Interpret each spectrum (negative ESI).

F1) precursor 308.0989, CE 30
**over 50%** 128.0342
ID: Likely formula C11H19NO9 ([M-H]-, ion C11H18NO9-). A better scan would help confirm this. Estimated probability 0.82. tR 7.6 min.
Peaks: 128.0342 = C5H6NO3- loss of C6H12O6
Structure candidates for C11H19NO9 [M-H]-, most likely first: NC(CCC(=O)OC1OC(CO)C(O)C(O)C1O)C(=O)O: 34% | none of these: 66%

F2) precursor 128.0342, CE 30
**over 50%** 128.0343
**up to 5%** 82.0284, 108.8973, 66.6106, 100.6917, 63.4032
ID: Composition C5H6NO3-; not identified further. A better scan would help confirm this. tR 7.4 min.

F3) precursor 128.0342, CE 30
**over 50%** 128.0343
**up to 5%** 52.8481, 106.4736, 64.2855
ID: Composition C5H6NO3-; not identified further. A better scan would help confirm this. tR 7.9 min.

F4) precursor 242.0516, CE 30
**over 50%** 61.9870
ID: Ion formula probably C6H12NO9-. A better scan would help confirm this. Estimated probability 0.74. tR 7.4 min.

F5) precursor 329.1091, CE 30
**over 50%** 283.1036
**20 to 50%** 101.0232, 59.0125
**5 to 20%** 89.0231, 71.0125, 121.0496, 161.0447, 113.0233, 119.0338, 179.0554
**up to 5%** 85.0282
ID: Composition C11H21O11-; not identified further. Estimated probability 1.00. tR 8.0 min.
Peaks: 179.0554 = C6H11O6- loss of C5H10O5 | 161.0447 = C6H9O5- loss of C5H12O6 | 121.0496 = C4H9O4- | 119.0338 = C4H7O4- | 113.0233 = C5H5O3- | 101.0232 = C4H5O3- | 89.0231 = C3H5O3- | 85.0282 = C4H5O2- | 71.0125 = C3H3O2- | 59.0125 = C2H3O2-

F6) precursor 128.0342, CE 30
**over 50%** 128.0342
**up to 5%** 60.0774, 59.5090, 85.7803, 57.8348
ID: Ion formula probably C5H6NO3-. A better scan would help confirm this. tR 8.4 min.

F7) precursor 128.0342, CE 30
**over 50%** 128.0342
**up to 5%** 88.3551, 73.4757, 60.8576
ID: Composition C5H6NO3-; not identified further. A better scan would help confirm this. tR 8.0 min.

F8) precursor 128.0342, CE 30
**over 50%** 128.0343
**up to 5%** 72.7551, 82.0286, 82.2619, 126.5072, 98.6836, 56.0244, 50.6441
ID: Composition C5H6NO3-; not identified further. A better scan would help confirm this. tR 8.2 min.

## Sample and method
Organism: Arabidopsis thaliana
Mass spectrometer: Thermo Q Exactive HF hybrid Orbitrap
Sample: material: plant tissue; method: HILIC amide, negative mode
Dataset: Arabidopsis Nit1 knockout metabolomics
